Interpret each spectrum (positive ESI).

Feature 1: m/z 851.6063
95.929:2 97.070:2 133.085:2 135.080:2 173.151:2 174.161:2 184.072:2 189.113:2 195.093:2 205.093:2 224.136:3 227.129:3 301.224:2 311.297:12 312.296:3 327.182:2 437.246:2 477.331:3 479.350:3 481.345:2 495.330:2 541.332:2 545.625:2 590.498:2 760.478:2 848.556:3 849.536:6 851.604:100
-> Tentative composition C43H88NaO14+. This ion alone may not settle the call. Observed at 448 s.

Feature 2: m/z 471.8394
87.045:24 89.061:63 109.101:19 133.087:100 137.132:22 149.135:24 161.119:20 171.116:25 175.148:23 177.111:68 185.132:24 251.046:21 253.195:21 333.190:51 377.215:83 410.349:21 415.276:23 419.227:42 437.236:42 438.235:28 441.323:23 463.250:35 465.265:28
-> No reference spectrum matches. No formula scored well. Fragments with one fitting formula: 137.132 C10H17+, 133.087 C6H13O3+, 109.101 C8H13+, 87.045 C4H7O2+. Commonly read as 133.087 (polyethylene glycol unit), though other structures fit. Observed at 460 s.

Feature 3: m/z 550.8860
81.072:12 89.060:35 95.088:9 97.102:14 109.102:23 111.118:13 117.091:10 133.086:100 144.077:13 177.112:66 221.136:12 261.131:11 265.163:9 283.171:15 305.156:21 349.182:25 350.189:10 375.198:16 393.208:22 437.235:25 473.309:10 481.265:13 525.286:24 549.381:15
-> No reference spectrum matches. No formula scored well. Fragments with one fitting formula: 133.086 C6H13O3+, 97.102 C7H13+, 89.060 C4H9O2+. Commonly read as 133.086 (polyethylene glycol unit), 89.060 (polyethylene glycol unit), though other structures fit. Observed at 462 s.

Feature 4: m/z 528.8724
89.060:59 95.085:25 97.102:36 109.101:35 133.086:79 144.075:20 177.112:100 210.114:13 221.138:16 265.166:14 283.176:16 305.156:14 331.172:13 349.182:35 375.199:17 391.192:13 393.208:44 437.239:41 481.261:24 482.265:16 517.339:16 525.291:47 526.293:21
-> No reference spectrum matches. No formula scored well. Fragments with one fitting formula: 133.086 C6H13O3+, 109.101 C8H13+, 97.102 C7H13+, 95.085 C7H11+, 89.060 C4H9O2+. Commonly read as 133.086 (polyethylene glycol unit), 89.060 (polyethylene glycol unit), though other structures fit. Observed at 463 s.

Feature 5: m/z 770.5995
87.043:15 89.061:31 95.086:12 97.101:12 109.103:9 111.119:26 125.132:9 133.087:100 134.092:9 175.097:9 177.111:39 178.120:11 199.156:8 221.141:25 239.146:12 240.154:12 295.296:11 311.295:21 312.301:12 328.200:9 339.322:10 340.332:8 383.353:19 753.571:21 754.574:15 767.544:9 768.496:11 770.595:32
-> Tentative composition C40H84NO12+. Estimated probability 0.58. Observed at 472 s.

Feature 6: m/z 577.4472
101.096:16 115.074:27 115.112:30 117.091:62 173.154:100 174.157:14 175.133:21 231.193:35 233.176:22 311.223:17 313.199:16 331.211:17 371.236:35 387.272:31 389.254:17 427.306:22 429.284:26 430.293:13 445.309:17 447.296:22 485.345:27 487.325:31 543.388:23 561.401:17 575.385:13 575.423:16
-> Tentative composition C35H61O6+. This scan alone may not settle the call. Observed at 503 s.

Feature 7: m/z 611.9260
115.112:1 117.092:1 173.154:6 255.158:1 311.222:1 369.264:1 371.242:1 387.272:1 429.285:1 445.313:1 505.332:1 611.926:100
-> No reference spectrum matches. No formula scored well. Fragments with one fitting formula: 117.092 C6H13O2+, 115.112 C7H15O+. Observed at 511 s.

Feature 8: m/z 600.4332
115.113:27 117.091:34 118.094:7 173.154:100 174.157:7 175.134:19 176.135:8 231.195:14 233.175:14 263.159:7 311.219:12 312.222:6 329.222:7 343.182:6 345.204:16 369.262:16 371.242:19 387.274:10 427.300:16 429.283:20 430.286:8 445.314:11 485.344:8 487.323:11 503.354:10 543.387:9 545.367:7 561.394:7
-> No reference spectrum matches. No formula scored well. Fragments with one fitting formula: 173.154 C10H21O2+, 117.091 C6H13O2+. Observed at 511 s.

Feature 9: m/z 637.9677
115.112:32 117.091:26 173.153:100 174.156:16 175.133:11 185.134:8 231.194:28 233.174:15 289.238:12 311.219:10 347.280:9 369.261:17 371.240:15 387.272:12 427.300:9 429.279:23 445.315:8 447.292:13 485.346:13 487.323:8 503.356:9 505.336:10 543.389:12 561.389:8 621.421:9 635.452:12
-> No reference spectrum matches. No formula scored well. Fragments with one fitting formula: 117.091 C6H13O2+, 115.112 C7H15O+. Observed at 518 s.

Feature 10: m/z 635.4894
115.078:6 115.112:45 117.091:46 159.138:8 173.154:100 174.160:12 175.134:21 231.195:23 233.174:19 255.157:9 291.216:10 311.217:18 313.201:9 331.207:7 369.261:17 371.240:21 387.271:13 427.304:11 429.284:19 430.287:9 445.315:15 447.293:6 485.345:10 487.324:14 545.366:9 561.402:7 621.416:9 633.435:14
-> Tentative composition C38H67O7+. This scan alone may not settle the call. Estimated probability 0.82. Observed at 519 s.

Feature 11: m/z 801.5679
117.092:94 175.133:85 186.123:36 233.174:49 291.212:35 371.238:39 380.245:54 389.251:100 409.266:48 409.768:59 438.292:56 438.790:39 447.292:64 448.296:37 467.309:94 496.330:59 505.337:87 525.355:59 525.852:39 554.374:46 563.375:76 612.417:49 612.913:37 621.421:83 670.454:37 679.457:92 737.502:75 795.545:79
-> Tentative composition C42H82NaO12+. This scan alone may not settle the call. Observed at 521 s.

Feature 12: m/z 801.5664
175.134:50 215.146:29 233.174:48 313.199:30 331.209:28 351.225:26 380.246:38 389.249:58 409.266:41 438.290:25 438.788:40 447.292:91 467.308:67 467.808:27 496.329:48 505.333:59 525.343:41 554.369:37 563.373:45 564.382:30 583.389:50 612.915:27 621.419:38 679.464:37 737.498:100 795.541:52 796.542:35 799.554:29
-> Tentative composition C42H82NaO12+. This scan alone may not settle the call. Estimated probability 0.72. Observed at 524 s.

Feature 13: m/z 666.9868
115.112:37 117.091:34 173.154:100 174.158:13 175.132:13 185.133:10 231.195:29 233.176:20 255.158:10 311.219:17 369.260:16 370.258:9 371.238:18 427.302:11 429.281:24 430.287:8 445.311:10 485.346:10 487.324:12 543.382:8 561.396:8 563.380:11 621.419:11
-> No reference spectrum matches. No formula scored well. Fragments with one fitting formula: 173.154 C10H21O2+, 115.112 C7H15O+. Observed at 527 s.

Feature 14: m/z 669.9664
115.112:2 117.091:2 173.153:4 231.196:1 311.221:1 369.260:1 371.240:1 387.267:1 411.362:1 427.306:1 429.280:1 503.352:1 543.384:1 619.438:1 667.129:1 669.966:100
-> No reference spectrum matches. No formula scored well. Fragments with one fitting formula: 117.091 C6H13O2+, 115.112 C7H15O+. Observed at 527 s.

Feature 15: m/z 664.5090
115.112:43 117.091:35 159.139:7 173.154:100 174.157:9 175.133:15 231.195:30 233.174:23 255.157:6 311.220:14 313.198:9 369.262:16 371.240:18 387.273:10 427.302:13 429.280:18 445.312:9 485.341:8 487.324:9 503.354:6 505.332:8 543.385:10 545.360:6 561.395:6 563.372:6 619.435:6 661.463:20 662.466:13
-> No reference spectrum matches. No formula scored well. Fragments with one fitting formula: 159.139 C9H19O2+, 117.091 C6H13O2+, 115.112 C7H15O+. Observed at 530 s.

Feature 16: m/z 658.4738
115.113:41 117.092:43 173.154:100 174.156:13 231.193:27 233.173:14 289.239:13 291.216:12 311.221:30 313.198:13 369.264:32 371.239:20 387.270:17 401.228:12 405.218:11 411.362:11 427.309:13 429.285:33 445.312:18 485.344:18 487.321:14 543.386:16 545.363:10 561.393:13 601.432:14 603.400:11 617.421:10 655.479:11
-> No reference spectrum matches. No formula scored well. Fragments with one fitting formula: 117.092 C6H13O2+. Observed at 530 s.

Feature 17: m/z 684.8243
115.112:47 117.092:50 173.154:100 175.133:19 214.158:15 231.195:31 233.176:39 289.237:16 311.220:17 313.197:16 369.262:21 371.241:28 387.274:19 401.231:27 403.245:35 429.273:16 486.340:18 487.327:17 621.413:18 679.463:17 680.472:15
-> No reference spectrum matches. No formula scored well. Fragments with one fitting formula: 173.154 C10H21O2+, 115.112 C7H15O+. Observed at 535 s.

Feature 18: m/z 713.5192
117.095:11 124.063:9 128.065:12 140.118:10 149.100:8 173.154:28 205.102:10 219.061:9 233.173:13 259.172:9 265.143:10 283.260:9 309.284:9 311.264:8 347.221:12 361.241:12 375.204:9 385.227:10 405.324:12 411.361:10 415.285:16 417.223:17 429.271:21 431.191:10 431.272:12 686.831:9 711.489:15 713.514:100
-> Tentative composition C38H74NaO10+. This ion alone may not settle the call. Observed at 535 s.

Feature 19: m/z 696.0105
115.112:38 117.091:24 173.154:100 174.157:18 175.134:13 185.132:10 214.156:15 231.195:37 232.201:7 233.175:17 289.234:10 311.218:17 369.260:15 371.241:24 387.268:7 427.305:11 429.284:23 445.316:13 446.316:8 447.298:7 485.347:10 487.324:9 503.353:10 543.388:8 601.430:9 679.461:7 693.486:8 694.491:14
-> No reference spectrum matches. No formula scored well. Fragments with one fitting formula: 117.091 C6H13O2+, 115.112 C7H15O+. Observed at 536 s.

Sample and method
Source: Homo sapiens
Mass spectrometer: maXis
Study design: Skin swab metabolomics from transplant recipients on immunosuppressant therapy. Swabs were taken from face, hand and axilla at two visits (clinic ). The design supports comparing body sites within the same subjects.
Clinical group: transplant recipients, chronic illness
Time: clinic visit
Material: hand skin swab
Treatment: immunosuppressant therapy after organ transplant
Side: Right
Extract: methanol 100%
Method: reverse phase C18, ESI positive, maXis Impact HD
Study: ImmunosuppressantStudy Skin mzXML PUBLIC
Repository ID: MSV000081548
